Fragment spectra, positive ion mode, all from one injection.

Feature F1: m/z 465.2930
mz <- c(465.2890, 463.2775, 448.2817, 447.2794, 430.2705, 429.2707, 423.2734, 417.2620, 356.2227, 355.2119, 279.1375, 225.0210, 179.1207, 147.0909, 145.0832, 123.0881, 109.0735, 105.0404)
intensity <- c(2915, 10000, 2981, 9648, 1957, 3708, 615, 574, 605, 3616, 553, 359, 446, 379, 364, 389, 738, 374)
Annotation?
Precursor loses 2 H2O to 429.2707. Candidate ion formulas, none certain: C20H41N4O8+ (61% of fragment height). It comes off at 6.1 min.

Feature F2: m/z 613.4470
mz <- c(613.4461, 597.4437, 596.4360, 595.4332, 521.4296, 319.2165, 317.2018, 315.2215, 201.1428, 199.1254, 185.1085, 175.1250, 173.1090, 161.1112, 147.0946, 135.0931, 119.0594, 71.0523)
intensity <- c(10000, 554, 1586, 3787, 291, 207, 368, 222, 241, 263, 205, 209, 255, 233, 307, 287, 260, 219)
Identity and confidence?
Precursor loses H2O to 595.4332. Ion formula probably C38H61O6+. Confidence 0.84. It comes off at 6.5 min.

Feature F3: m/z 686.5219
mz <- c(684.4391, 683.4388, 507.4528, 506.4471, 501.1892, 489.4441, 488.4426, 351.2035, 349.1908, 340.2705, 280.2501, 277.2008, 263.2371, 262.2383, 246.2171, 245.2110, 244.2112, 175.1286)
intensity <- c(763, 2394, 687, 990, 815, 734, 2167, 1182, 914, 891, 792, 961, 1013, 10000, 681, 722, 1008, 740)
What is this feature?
Peaks explained: 277.2008 C14H29O5+, 263.2371 C18H31O+, 262.2383 C14H32NO3+. A weak lead: HexCer 32:1;O4, C38H73NO10, [M+H-H2O]+. Confidence 0.58. It comes off at 6.5 min.

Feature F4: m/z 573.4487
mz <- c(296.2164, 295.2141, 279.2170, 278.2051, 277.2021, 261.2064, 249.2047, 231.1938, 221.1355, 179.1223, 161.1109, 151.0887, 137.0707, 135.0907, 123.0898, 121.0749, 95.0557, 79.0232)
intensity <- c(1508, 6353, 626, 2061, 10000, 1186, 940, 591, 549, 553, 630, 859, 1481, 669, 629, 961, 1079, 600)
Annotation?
Not annotated. It comes off at 6.5 min.

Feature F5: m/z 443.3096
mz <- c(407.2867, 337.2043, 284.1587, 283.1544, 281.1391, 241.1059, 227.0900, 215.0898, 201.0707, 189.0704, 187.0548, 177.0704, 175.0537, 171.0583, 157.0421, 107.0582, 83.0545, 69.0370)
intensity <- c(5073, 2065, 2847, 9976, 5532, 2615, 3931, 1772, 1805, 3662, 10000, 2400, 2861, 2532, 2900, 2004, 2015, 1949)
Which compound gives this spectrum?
Precursor loses 2 H2O to 407.2867. It comes off at 6.1 min.

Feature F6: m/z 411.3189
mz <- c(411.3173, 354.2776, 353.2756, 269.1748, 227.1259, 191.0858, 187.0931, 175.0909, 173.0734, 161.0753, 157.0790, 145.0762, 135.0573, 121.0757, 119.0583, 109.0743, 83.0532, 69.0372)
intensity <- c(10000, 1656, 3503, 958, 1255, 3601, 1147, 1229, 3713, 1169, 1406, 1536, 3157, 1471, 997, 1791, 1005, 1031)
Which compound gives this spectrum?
Fragments with one fitting formula: 145.0762 C9H9N2+, 121.0757 C7H9N2+. It comes off at 6.5 min.

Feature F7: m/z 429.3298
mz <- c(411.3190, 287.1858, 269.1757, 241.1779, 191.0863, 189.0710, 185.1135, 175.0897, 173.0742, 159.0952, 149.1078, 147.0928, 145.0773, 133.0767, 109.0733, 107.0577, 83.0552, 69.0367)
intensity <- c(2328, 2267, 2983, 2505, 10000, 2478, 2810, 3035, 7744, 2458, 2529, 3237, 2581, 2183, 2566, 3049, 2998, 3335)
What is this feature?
Precursor loses H2O to 411.3190. Fragments with one fitting formula: 149.1078 C9H13N2+. It comes off at 6.1 min.

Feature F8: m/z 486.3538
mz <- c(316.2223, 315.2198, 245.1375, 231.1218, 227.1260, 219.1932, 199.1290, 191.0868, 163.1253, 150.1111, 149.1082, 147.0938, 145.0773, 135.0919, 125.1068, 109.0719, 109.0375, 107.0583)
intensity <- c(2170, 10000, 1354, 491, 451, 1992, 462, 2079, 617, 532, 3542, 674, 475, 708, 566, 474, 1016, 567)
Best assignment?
Fragments with one fitting formula: 135.0919 C8H11N2+, 125.1068 C7H13N2+. It comes off at 6.3 min.

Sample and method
Species named by the depositors: Several mushrooms species
MS platform: impact HD
Sample metadata: setting: wild collected, mushroom festival, rural; extract: methanol; material: mushroom fruiting body tissue
Study: Mount Pisgah Mushrooms 2019 Samples
